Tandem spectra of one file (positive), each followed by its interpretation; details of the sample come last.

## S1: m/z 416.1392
219.0573:1.00 (C13H12ClO+ (loss of C7H16ClNO3))
251.1435:0.68 (C18H19O+ (loss of C2H9Cl2NO3))
304.1458:0.58 (C18H23ClNO+ (loss of C2H5ClO3))
349.0299:0.52
362.1511:0.44 (C20H25ClNO3+ (loss of H3ClO))
226.1802:0.38 (C13H24NO2+ (loss of C7H4Cl2O2))
287.1204:0.34 (C18H20ClO+ (loss of C2H8ClNO3))
81.0699:0.34 (C6H9+)
211.1122:0.33 (C15H15O+)
109.0649:0.31 (C7H9O+)
191.0620:0.24 (C12H12Cl+)
416.1400:0.23 (C20H28Cl2NO4+ (precursor))
102.0548:0.21 (C4H8NO2+)
76.0395:0.21 (C2H6NO2+)
Annotation: Ion C20H28Cl2NO4+, likely [M+H]+ of C20H27Cl2NO4; structure open. Retention 8.7 min.

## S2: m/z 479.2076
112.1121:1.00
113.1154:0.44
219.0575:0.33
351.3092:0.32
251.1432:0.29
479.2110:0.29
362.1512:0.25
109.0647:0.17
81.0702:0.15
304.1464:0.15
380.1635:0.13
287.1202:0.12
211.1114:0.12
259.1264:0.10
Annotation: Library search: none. No confident formula. Fragments with one fitting formula: 112.1121 C7H14N+, 109.0647 C7H9O+, 81.0702 C6H9+. Retention 8.7 min.

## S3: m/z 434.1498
104.1070:1.00 (C5H14NO+)
219.0577:0.54 (C13H12ClO+)
251.1431:0.40 (C18H19O+ (loss of C2H11Cl2NO4))
109.0650:0.34 (C7H9O+)
81.0700:0.33 (C6H9+)
211.1118:0.30 (C15H15O+)
417.2275:0.27
399.2169:0.25
304.1468:0.25 (C18H23ClNO+ (loss of C2H7ClO4))
191.0625:0.22 (C12H12Cl+)
123.0803:0.22 (C8H11O+)
362.1514:0.21 (C20H25ClNO3+ (loss of H5ClO2))
85.0650:0.20 (C5H9O+)
132.1018:0.19 (C6H14NO2+)
Annotation: Ion formula probably C20H30Cl2NO5+. This ion alone may not settle the call. Retention 8.7 min.

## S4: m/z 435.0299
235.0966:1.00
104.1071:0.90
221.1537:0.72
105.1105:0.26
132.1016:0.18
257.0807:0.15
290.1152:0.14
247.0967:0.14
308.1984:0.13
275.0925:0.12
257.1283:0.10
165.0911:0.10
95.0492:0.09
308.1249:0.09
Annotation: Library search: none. No confident formula. Fragments with one fitting formula: 165.0911 C10H13O2+, 132.1016 C6H14NO2+, 104.1071 C5H14NO+, 95.0492 C6H7O+. Retention 8.7 min.

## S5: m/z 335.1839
335.1845:1.00 (C17H28NaO5+ (precursor))
274.1941:0.30
317.1740:0.28
271.1691:0.27
153.0543:0.25 (C8H9O3+ (loss of C9H19NaO2))
107.0855:0.23 (C8H11+)
318.1783:0.20
159.1167:0.19 (C12H15+ (loss of C5H13NaO5))
125.0596:0.19 (C7H9O2+)
111.0441:0.18 (C6H7O2+)
81.0700:0.18 (C6H9+)
109.1009:0.17 (C8H13+)
121.1014:0.17 (C9H13+)
145.1013:0.16 (C11H13+ (loss of C6H15NaO5))
Annotation: Ion formula probably C17H28NaO5+. This ion alone may not settle the call. Retention 8.8 min.

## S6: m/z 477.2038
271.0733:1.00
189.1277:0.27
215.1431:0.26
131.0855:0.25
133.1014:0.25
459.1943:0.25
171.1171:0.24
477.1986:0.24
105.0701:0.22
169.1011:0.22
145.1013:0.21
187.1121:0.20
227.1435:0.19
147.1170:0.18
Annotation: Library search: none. Tentative formulas, best first: C25H34O7P+, score 0.87. Top candidate: [M+H]+ of C25H33O7P. Assuming C25H34O7P+: fragments: 459.1943 C25H32O6P+, 271.0733 C12H16O5P+, 227.1435 C16H19O+, 215.1431 C15H19O+, 189.1277 C13H17O+, 187.1121 C13H15O+, 171.1171 C13H15+, 169.1011 C13H13+, 147.1170 C11H15+, 145.1013 C11H13+, 133.1014 C10H13+, 131.0855 C10H11+, 105.0701 C8H9+. Mass differences fit H2O to 459.1943. Retention 8.8 min.

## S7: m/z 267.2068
142.1227:1.00 (C8H16NO+ (loss of C7H11NO))
235.1329:0.43
207.1382:0.18 (C13H19O2+ (loss of C2H8N2))
83.0858:0.06 (C6H11+ (loss of C9H16N2O2))
107.0856:0.05 (C8H11+ (loss of C7H16N2O2))
221.1538:0.04
249.1846:0.04
119.0855:0.03
121.1013:0.03
249.1493:0.03
109.1011:0.03
165.0904:0.03
222.1859:0.03
93.0698:0.03
Annotation: Ion C15H27N2O2+, likely [M+H]+ of C15H26N2O2; structure open. Retention 8.8 min.

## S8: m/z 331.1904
331.1901:1.00 (C20H27O4+ (precursor))
295.2269:0.78
277.2165:0.53
121.1013:0.37 (C9H13+)
95.0856:0.37 (C7H11+)
313.0065:0.36
313.1796:0.32 (C20H25O3+ (loss of H2O))
81.0700:0.31 (C6H9+)
139.1119:0.30 (C9H15O+ (loss of C11H12O3))
93.0700:0.29 (C7H9+)
113.0963:0.26 (C7H13O+)
109.1012:0.26 (C8H13+)
165.1273:0.22 (C11H17O+ (loss of C9H10O3))
107.0856:0.21 (C8H11+)
Annotation: Ion formula C20H27O4+; adduct and structure open. Retention 8.9 min.

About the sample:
Source given for the study: Ocean Environmental Samples
Instrument: Q Exactive
Method: Q Exactive LC-MS
Project: 220420 PlumesBlooms EnvMetabOrbi
Keywords: Ocean
